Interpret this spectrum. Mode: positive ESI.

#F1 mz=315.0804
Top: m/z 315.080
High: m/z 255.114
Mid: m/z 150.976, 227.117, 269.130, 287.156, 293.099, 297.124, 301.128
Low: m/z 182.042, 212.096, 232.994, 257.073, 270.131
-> Composition C10H16N2NaO8+; not identified further. This ion alone may not settle the call. tR 0.4 min.

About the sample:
Organism: Mus musculus
Material: plasma
Method: QTOF positive mode
Time: 10.4 months of age
Treatment: control diet (maternal)
Study: Metabolomics Workbench ST000779 - GNPS - Lipidomics pilot project for mice exposure to bisphenol A and high fat diets
